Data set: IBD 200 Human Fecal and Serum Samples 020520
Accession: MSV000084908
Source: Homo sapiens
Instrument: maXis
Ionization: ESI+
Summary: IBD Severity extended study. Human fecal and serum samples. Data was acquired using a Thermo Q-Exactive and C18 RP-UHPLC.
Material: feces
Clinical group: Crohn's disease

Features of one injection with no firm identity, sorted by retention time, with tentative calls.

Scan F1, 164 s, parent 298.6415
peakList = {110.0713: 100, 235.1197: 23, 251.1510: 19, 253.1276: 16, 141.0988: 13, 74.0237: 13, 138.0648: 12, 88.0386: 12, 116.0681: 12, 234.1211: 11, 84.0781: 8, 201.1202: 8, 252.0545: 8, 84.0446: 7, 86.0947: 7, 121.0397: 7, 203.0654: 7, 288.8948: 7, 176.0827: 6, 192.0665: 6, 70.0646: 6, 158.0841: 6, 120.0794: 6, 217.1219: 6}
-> Fragments with one fitting formula: 88.0386 C3H6NO2+, 86.0947 C5H12N+, 74.0237 C2H4NO2+, 70.0646 C4H8N+. No formula scored well. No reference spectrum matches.

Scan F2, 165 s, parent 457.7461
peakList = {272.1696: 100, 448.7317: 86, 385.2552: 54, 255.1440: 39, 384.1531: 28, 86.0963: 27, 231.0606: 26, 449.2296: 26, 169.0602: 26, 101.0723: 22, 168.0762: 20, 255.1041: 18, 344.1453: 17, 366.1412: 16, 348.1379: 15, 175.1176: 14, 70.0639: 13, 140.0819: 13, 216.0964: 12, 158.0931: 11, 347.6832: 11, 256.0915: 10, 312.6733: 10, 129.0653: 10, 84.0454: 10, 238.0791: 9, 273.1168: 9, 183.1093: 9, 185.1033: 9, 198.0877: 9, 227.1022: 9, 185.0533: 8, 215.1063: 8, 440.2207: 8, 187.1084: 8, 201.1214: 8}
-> Fragments with one fitting formula: 101.0723 C4H9N2O+, 86.0963 C5H12N+, 84.0454 C4H6NO+, 70.0639 C4H8N+. Possible markers: 86.0963 (leucine or isoleucine immonium). No formula scored well. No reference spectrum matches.

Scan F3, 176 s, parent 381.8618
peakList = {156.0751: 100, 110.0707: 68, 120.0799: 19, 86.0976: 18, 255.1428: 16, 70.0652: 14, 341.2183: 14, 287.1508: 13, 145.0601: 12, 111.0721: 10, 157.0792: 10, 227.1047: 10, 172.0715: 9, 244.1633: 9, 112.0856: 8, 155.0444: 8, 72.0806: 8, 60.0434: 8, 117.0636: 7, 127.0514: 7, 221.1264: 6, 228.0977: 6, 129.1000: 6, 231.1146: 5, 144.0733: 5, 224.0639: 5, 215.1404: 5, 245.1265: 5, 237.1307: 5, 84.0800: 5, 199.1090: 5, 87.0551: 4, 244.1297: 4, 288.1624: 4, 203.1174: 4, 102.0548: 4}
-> Fragments with one fitting formula: 86.0976 C5H12N+, 72.0806 C4H10N+, 70.0652 C4H8N+, 60.0434 C2H6NO+. Possible markers: 86.0976 (leucine or isoleucine immonium). No formula scored well. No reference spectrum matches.
